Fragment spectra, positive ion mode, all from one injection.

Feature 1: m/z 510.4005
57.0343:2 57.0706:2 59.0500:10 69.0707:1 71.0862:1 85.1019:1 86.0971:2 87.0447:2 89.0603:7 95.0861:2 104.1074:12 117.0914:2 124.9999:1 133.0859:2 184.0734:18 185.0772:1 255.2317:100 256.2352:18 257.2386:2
By mass alone: 104.1074 C5H14NO+, 89.0603 C4H9O2+, 59.0500 C3H7O+. Elutes at 35.3 min.

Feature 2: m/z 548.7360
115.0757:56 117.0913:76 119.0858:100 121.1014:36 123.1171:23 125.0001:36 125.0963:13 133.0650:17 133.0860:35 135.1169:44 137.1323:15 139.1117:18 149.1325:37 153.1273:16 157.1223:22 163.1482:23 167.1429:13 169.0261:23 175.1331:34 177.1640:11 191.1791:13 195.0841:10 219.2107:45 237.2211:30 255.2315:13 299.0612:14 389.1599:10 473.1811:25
By mass alone: 163.1482 C12H19+, 149.1325 C11H17+, 135.1169 C10H15+, 123.1171 C9H15+, 121.1014 C9H13+, 119.0858 C9H11+, 117.0913 C6H13O2+, 115.0757 C6H11O2+. Elutes at 35.3 min.

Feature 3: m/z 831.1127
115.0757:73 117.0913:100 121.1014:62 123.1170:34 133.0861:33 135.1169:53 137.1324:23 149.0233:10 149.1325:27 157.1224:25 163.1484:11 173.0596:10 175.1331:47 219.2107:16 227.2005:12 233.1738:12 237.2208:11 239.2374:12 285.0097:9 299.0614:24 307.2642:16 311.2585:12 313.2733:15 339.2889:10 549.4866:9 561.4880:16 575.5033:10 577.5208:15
By mass alone: 163.1484 C12H19+, 149.1325 C11H17+, 137.1324 C10H17+, 135.1169 C10H15+, 123.1170 C9H15+, 121.1014 C9H13+, 117.0913 C6H13O2+, 115.0757 C6H11O2+. Elutes at 35.3 min.

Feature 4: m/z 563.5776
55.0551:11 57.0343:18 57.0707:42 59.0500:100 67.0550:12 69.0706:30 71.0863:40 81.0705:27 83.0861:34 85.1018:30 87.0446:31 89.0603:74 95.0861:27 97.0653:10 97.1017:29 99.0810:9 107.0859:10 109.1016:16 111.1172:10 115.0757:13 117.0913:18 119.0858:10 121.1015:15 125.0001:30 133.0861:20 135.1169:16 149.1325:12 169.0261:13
By mass alone: 149.1325 C11H17+, 135.1169 C10H15+, 121.1015 C9H13+, 119.0858 C9H11+, 117.0913 C6H13O2+, 115.0757 C6H11O2+, 111.1172 C8H15+, 109.1016 C8H13+, 107.0859 C8H11+, 99.0810 C6H11O+, 97.1017 C7H13+, 97.0653 C6H9O+, 95.0861 C7H11+, 89.0603 C4H9O2+, 87.0446 C4H7O2+, 85.1018 C6H13+, 83.0861 C6H11+, 81.0705 C6H9+, 71.0863 C5H11+, 69.0706 C5H9+, 67.0550 C5H7+, 59.0500 C3H7O+, 57.0707 C4H9+, 57.0343 C3H5O+, 55.0551 C4H7+. Commonly read as 89.0603 (polyethylene glycol unit), though other structures fit. Elutes at 35.3 min.

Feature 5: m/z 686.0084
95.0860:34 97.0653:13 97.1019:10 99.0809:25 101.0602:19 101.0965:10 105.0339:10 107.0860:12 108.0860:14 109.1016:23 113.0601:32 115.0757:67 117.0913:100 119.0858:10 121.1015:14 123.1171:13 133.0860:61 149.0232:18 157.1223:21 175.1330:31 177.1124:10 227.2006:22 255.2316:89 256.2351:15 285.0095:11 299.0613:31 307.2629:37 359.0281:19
By mass alone: 123.1171 C9H15+, 121.1015 C9H13+, 119.0858 C9H11+, 117.0913 C6H13O2+, 115.0757 C6H11O2+, 113.0601 C6H9O2+, 109.1016 C8H13+, 107.0860 C8H11+, 101.0965 C6H13O+, 101.0602 C5H9O2+, 99.0809 C6H11O+, 97.1019 C7H13+, 97.0653 C6H9O+, 95.0860 C7H11+. Elutes at 35.3 min.

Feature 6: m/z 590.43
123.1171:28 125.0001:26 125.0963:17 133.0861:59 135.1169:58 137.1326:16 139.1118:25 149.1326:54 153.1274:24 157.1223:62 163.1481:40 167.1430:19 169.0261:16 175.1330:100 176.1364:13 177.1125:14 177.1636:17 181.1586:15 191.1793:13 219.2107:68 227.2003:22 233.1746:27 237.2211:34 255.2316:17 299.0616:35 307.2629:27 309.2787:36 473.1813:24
By mass alone: 149.1326 C11H17+, 137.1326 C10H17+, 135.1169 C10H15+, 123.1171 C9H15+. Elutes at 35.3 min.

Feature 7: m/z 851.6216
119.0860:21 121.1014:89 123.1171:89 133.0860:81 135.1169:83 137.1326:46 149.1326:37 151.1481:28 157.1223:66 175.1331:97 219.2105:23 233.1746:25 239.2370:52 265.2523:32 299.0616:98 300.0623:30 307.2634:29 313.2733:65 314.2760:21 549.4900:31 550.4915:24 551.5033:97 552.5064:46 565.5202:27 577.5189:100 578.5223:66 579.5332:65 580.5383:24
By mass alone: 151.1481 C11H19+, 149.1326 C11H17+, 137.1326 C10H17+, 135.1169 C10H15+, 123.1171 C9H15+, 121.1014 C9H13+, 119.0860 C9H11+. Elutes at 35.3 min.

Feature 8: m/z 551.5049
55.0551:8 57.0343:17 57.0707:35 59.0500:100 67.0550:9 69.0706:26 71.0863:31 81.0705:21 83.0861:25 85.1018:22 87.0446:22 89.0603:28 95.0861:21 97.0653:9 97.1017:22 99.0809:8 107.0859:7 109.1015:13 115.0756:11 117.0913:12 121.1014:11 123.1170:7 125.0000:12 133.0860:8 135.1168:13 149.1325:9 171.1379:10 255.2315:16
By mass alone: 149.1325 C11H17+, 135.1168 C10H15+, 123.1170 C9H15+, 121.1014 C9H13+, 117.0913 C6H13O2+, 115.0756 C6H11O2+, 109.1015 C8H13+, 107.0859 C8H11+, 99.0809 C6H11O+, 97.1017 C7H13+, 97.0653 C6H9O+, 95.0861 C7H11+, 89.0603 C4H9O2+, 87.0446 C4H7O2+, 85.1018 C6H13+, 83.0861 C6H11+, 81.0705 C6H9+, 71.0863 C5H11+, 69.0706 C5H9+, 67.0550 C5H7+, 59.0500 C3H7O+, 57.0707 C4H9+, 57.0343 C3H5O+, 55.0551 C4H7+. Commonly read as 89.0603 (polyethylene glycol unit), though other structures fit. Elutes at 35.3 min.

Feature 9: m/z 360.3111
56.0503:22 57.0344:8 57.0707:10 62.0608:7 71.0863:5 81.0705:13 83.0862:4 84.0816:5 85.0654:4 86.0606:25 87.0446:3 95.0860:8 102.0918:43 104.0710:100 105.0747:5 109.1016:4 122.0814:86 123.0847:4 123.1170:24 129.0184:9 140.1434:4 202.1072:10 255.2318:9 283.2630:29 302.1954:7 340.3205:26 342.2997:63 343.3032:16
By mass alone: 123.1170 C9H15+, 122.0814 C4H12NO3+, 104.0710 C4H10NO2+, 102.0918 C5H12NO+, 95.0860 C7H11+, 86.0606 C4H8NO+, 81.0705 C6H9+, 71.0863 C5H11+, 62.0608 C2H8NO+, 57.0707 C4H9+, 57.0344 C3H5O+, 56.0503 C3H6N+. Elutes at 35.3 min.

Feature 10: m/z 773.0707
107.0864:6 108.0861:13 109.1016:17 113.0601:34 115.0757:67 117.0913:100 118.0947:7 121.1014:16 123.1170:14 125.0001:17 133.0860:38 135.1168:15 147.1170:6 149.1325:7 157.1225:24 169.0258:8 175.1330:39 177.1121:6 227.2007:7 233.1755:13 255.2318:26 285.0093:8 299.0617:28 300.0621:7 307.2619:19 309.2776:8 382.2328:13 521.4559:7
By mass alone: 149.1325 C11H17+, 147.1170 C11H15+, 135.1168 C10H15+, 123.1170 C9H15+, 121.1014 C9H13+, 117.0913 C6H13O2+, 115.0757 C6H11O2+, 113.0601 C6H9O2+, 109.1016 C8H13+, 107.0864 C8H11+. Elutes at 35.4 min.

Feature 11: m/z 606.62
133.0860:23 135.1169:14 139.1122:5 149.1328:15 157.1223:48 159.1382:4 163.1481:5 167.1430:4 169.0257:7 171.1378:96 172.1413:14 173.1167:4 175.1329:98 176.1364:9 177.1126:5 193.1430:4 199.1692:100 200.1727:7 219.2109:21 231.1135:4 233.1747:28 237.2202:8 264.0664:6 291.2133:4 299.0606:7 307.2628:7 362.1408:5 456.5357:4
By mass alone: 149.1328 C11H17+, 139.1122 C9H15O+, 135.1169 C10H15+. Elutes at 35.4 min.

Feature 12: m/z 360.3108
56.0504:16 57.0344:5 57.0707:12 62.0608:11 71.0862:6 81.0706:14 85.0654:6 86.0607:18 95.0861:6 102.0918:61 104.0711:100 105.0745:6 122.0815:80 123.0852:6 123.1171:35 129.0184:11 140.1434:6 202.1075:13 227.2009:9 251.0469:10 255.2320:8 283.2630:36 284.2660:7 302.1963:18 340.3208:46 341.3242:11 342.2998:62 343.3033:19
By mass alone: 140.1434 C9H18N+, 123.1171 C9H15+, 122.0815 C4H12NO3+, 104.0711 C4H10NO2+, 102.0918 C5H12NO+, 95.0861 C7H11+, 86.0607 C4H8NO+, 85.0654 C5H9O+, 81.0706 C6H9+, 71.0862 C5H11+, 62.0608 C2H8NO+, 57.0707 C4H9+, 57.0344 C3H5O+, 56.0504 C3H6N+. Elutes at 35.4 min.

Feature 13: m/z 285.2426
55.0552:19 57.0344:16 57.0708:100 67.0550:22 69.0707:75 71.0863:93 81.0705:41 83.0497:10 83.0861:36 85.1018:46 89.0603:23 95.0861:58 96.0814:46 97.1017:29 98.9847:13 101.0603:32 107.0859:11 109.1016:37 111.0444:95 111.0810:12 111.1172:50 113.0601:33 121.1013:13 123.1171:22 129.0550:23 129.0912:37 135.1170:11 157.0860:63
By mass alone: 129.0550 C6H9O3+, 123.1171 C9H15+, 113.0601 C6H9O2+, 111.1172 C8H15+, 111.0810 C7H11O+, 109.1016 C8H13+, 101.0603 C5H9O2+, 97.1017 C7H13+, 95.0861 C7H11+, 89.0603 C4H9O2+, 85.1018 C6H13+, 83.0861 C6H11+, 83.0497 C5H7O+, 81.0705 C6H9+, 71.0863 C5H11+, 69.0707 C5H9+, 67.0550 C5H7+, 57.0708 C4H9+, 57.0344 C3H5O+, 55.0552 C4H7+. Commonly read as 89.0603 (polyethylene glycol unit), though other structures fit. Elutes at 35.4 min.

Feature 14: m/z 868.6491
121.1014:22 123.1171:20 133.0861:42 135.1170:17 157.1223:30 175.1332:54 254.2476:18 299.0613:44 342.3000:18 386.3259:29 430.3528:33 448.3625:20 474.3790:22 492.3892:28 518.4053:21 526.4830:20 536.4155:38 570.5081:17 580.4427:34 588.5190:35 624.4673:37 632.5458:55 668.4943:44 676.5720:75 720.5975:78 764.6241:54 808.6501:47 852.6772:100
By mass alone: 135.1170 C10H15+, 123.1171 C9H15+, 121.1014 C9H13+. Elutes at 35.4 min.

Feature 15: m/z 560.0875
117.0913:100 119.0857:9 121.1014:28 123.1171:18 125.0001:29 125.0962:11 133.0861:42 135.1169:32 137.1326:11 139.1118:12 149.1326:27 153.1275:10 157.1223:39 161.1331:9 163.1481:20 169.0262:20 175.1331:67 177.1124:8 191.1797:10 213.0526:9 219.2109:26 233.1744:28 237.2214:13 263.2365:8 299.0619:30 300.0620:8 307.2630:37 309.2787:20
By mass alone: 161.1331 C12H17+, 149.1326 C11H17+, 137.1326 C10H17+, 135.1169 C10H15+, 123.1171 C9H15+, 121.1014 C9H13+, 119.0857 C9H11+, 117.0913 C6H13O2+. Elutes at 35.4 min.

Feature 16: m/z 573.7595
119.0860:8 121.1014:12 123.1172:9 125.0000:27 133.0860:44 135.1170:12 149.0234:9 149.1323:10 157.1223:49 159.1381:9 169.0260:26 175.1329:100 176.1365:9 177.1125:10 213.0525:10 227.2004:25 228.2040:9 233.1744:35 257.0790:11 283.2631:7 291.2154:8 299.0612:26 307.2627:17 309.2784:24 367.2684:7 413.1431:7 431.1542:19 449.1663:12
By mass alone: 135.1170 C10H15+, 123.1172 C9H15+, 121.1014 C9H13+, 119.0860 C9H11+. Elutes at 35.4 min.

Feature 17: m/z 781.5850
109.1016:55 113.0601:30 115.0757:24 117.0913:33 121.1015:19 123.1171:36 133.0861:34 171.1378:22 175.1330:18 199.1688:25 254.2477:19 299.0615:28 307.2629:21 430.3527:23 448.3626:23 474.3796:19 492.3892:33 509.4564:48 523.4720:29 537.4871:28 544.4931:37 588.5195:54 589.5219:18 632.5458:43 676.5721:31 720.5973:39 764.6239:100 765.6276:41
By mass alone: 123.1171 C9H15+, 121.1015 C9H13+, 117.0913 C6H13O2+, 115.0757 C6H11O2+, 113.0601 C6H9O2+, 109.1016 C8H13+. Elutes at 35.4 min.

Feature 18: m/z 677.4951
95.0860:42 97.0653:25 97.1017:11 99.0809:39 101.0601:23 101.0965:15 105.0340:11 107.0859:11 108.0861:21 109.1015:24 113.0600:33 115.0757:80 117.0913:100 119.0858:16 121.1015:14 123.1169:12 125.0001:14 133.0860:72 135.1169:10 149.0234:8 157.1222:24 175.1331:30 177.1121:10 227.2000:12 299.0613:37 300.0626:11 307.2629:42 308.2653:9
By mass alone: 135.1169 C10H15+, 123.1169 C9H15+, 121.1015 C9H13+, 119.0858 C9H11+, 117.0913 C6H13O2+, 115.0757 C6H11O2+, 113.0600 C6H9O2+, 109.1015 C8H13+, 107.0859 C8H11+, 101.0965 C6H13O+, 101.0601 C5H9O2+, 99.0809 C6H11O+, 97.1017 C7H13+, 97.0653 C6H9O+, 95.0860 C7H11+. Elutes at 35.4 min.

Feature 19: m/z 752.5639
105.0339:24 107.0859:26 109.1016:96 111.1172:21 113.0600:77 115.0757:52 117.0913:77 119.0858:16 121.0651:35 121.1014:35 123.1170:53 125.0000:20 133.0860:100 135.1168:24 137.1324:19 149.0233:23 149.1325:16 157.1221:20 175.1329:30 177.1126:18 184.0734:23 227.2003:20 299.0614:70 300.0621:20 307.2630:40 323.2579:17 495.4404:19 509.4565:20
By mass alone: 149.1325 C11H17+, 137.1324 C10H17+, 135.1168 C10H15+, 123.1170 C9H15+, 121.1014 C9H13+, 121.0651 C8H9O+, 119.0858 C9H11+, 117.0913 C6H13O2+, 115.0757 C6H11O2+, 113.0600 C6H9O2+, 111.1172 C8H15+, 109.1016 C8H13+, 107.0859 C8H11+. Elutes at 35.4 min.

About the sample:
Sample origin: Theonella swinhoei
Instrument: Q Exactive
Preparation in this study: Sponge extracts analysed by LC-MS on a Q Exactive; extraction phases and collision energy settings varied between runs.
Study: Theonella swinhoei (white chemotype)
